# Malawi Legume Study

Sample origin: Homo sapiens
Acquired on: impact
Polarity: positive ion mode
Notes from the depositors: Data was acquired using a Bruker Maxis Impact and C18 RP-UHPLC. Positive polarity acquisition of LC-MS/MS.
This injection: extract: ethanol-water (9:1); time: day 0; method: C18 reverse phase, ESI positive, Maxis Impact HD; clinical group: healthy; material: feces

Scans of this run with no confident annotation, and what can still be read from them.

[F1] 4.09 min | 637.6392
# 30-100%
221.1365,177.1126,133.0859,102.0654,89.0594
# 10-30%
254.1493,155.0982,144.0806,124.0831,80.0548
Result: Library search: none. Formula: undetermined. Low-mass fragments fit 89.0594 C4H9O2+.

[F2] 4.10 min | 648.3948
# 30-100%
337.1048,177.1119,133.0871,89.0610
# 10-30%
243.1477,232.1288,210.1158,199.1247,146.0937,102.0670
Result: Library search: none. Formula: undetermined. Low-mass fragments fit 89.0610 C4H9O2+.

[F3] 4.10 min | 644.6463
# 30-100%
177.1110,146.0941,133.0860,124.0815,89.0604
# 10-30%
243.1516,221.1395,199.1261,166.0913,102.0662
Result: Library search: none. Formula: undetermined. Low-mass fragments fit 89.0604 C4H9O2+.

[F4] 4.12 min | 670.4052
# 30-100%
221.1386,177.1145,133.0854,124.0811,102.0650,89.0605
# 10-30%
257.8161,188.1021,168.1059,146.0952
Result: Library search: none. Formula: undetermined. Low-mass fragments fit 102.0650 C3H8N3O+, 89.0605 C4H9O2+.

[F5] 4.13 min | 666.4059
# 30-100%
221.1450,177.1114 [C8H17O4+],155.0979,133.0856 [C6H13O3+],89.0597 [C4H9O2+],87.0444 [C4H7O2+]
# 10-30%
265.1638 [C12H25O6+],190.1219 [C12H16NO+],146.0917,80.0539
Result: Tentative composition C32H60NO13+. This scan alone may not settle the call.

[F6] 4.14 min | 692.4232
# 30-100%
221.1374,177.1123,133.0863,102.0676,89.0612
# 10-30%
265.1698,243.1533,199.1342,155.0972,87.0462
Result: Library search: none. Formula: undetermined. Low-mass fragments fit 89.0612 C4H9O2+, 87.0462 C4H7O2+.

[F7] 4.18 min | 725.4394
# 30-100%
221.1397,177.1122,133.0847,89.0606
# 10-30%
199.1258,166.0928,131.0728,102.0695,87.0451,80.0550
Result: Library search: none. Formula: undetermined. Low-mass fragments fit 89.0606 C4H9O2+, 87.0451 C4H7O2+.

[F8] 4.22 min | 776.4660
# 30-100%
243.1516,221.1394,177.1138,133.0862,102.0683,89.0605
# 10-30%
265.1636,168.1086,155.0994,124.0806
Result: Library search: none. Formula: undetermined. Low-mass fragments fit 89.0605 C4H9O2+.

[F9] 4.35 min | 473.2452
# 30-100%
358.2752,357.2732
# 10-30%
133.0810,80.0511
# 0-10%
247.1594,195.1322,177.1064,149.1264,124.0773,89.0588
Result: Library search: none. Formula: undetermined. Low-mass fragments fit 89.0588 C4H9O2+, 80.0511 C5H6N+.

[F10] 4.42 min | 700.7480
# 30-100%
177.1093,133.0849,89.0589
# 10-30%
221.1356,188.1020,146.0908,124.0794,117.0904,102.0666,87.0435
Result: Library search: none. Formula: undetermined. Low-mass fragments fit 89.0589 C4H9O2+, 87.0435 C4H7O2+.

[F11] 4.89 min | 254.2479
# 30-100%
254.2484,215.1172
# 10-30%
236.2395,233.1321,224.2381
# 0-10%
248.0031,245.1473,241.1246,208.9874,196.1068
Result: Tentative composition C16H32NO+. This scan alone may not settle the call.

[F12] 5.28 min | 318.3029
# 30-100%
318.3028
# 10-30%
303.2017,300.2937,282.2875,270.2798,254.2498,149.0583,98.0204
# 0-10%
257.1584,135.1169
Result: Tentative composition C18H40NO3+.

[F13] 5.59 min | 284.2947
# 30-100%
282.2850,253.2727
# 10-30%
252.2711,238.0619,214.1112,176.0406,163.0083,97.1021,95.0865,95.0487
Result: Tentative composition C18H38NO+.

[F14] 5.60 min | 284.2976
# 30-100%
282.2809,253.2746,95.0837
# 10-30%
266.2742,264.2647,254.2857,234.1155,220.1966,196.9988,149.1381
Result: Tentative composition C18H38NO+.

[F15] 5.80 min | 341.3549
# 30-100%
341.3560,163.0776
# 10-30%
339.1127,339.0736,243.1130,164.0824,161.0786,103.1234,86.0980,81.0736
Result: The ion is C21H45N2O+. This scan alone may not settle the call.

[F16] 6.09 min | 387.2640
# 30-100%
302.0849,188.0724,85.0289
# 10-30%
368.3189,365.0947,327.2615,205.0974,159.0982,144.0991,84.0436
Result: The ion is C23H35N2O3+. This scan alone may not settle the call.

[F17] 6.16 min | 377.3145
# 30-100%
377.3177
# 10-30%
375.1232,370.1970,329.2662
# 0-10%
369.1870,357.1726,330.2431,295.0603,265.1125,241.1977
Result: Tentative composition C21H42N2NaO2+. Another ion of the same compound would help confirm this.

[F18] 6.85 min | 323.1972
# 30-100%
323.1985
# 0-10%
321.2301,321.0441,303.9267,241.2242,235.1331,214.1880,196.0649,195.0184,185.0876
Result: Tentative composition C20H28NaO2+. Another ion of the same compound would help confirm this.

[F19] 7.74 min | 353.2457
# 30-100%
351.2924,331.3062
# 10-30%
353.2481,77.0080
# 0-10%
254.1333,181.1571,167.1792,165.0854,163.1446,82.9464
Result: Tentative composition C22H34NaO2+. Another ion of the same compound would help confirm this. Much of the strong signal is not assigned to this ion.

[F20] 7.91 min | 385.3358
# 30-100%
265.2537 [C18H33O+]
# 10-30%
367.3280,349.3155 [C23H41O2+ loss of 2 H2O],283.2641 [C18H35O2+],266.2579,247.2456,143.1100,139.1131 [C9H15O+],113.0992,103.0764 [C5H11O2+]
Result: C23H45O4+; most likely C23H44O4 as [M+H]+. No structure assigned.
Chance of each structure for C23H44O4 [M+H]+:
  9-pentanoyloxyoctadecanoic acid, CCCCCCCCCC(CCCCCCCC(=O)O)OC(=O)CCCC (0.20)
  12-pentanoyloxyoctadecanoic acid, CCCCCCC(CCCCCCCCCCC(=O)O)OC(=O)CCCC (0.08)
  12-(3-methylbutanoyloxy)octadecanoic acid, CCCCCCC(CCCCCCCCCCC(=O)O)OC(=O)CC(C)C (0.05)
  12-(oxan-2-yloxy)octadecanoic acid, CCCCCCC(CCCCCCCCCCC(=O)O)OC1CCCCO1 (0.04)
  other (0.63)

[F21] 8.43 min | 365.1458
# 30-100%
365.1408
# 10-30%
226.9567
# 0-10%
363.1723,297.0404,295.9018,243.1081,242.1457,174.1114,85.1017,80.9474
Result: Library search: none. Formula: undetermined. Low-mass fragments fit 85.1017 C6H13+.

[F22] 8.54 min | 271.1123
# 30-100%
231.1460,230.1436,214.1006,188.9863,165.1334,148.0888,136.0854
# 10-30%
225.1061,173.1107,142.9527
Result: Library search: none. Formula: undetermined. Losses from the precursor: CH2O2 to 225.1061.

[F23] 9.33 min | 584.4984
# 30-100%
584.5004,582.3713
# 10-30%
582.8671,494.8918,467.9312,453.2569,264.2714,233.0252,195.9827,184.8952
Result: Tentative composition C36H67NNaO3+. Another ion of the same compound would help confirm this. Much of the strong signal is not assigned to this ion.

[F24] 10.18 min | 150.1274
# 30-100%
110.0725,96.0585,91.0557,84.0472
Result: Tentative composition C10H16N+.

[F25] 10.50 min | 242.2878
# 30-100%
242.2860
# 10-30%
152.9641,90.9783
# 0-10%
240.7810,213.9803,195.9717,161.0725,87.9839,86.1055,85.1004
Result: Tentative composition C16H36N+. This scan alone may not settle the call.
